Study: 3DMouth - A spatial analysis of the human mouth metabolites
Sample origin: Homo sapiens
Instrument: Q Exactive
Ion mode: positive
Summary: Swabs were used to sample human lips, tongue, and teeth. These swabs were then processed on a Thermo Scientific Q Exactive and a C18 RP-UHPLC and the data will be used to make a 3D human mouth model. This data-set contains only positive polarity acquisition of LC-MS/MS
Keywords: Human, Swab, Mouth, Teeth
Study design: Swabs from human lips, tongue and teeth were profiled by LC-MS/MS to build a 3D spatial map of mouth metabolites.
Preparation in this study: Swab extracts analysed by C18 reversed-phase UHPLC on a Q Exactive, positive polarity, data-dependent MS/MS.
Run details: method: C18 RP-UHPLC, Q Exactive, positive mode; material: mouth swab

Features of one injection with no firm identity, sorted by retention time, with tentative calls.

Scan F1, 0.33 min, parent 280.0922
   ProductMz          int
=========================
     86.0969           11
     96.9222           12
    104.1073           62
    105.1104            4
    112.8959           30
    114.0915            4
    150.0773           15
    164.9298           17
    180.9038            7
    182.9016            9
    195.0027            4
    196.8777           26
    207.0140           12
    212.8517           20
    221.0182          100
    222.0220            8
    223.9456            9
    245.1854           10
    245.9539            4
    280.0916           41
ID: [M+Na]+ of C8H20NO6P; probably Glycero-3-phosphocholine, C[N+](C)(C)CCOP(=O)([O-])OCC(O)CO or a near isomer. Another ion of the same compound would help confirm this.
Peak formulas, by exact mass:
m/z 280.0916 precursor
m/z 221.0182 C5H11NaO6P+ loss of C3H9N
m/z 195.0027 C3H9NaO6P+ loss of C5H11N
m/z 114.0915 C6H12NO+
m/z 104.1073 C5H14NO+
m/z 86.0969 C5H12N+

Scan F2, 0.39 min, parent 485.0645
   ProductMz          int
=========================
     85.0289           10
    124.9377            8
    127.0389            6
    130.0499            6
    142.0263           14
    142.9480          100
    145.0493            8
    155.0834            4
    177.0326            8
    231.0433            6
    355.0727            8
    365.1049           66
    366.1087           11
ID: Low-mass fragments fit 130.0499 C5H8NO3+, 85.0289 C4H5O2+.

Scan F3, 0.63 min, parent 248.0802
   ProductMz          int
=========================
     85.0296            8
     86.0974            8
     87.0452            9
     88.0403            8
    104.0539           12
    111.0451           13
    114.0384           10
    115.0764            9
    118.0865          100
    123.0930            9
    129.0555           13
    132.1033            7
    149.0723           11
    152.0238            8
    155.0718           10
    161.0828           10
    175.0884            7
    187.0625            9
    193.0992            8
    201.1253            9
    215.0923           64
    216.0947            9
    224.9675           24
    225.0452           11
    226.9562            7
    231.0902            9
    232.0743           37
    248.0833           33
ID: Best ion formula, uncertain: C10H15KN3O2+. Another ion of the same compound would help confirm this.

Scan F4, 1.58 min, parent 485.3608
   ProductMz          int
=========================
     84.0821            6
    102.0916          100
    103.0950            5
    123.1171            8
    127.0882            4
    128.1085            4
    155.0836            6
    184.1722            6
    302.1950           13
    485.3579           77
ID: Likely CC1(C)CC(OC(=O)CCC(=O)OC2CC(C)(C)N(CCO)C(C)(C)C2)CC(C)(C)N1CCO (C26H48N2O6, [M+H]+). Likely class: Piperidines.
Peak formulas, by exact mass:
m/z 485.3579 precursor
m/z 302.1950 C15H28NO5+ (*OC(=O)CCC(=O)OC1CC(C)(C)N(CCO)C(C)(C)C1)
m/z 123.1171 C9H15+
m/z 102.0916 C5H12NO+
Ranked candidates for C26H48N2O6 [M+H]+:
CC1(C)CC(OC(=O)CCC(=O)OC2CC(C)(C)N(CCO)C(C)(C)C2)CC(C)(C)N1CCO, p=72%
CCON1C(C)(C)CC(OC(=O)CCC(=O)OC2CC(C)(C)N(OCC)C(C)(C)C2)CC1(C)C, p=4%
not listed, p=24%

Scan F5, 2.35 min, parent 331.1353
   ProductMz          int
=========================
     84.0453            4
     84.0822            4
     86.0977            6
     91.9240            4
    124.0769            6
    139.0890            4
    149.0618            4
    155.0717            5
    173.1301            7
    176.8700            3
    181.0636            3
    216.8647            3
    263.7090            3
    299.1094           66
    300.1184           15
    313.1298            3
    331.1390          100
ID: Mass differences fit CH4O to 299.1094. Low-mass fragments fit 124.0769 C7H10NO+, 86.0977 C5H12N+, 84.0453 C4H6NO+.

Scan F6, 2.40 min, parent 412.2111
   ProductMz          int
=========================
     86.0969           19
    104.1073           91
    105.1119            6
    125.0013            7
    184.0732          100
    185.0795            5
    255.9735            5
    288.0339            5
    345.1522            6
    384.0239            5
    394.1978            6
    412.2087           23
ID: Low-mass fragments fit 104.1073 C5H14NO+, 86.0969 C5H12N+.

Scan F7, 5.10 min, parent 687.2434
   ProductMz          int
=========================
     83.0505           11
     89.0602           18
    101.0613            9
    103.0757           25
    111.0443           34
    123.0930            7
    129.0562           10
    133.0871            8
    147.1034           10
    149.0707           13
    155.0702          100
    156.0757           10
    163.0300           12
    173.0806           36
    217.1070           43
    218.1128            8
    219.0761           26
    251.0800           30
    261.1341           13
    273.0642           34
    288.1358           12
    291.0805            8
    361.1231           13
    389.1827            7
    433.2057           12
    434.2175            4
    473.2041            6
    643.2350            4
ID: Low-mass fragments fit 123.0930 C7H11N2+, 89.0602 C4H9O2+.
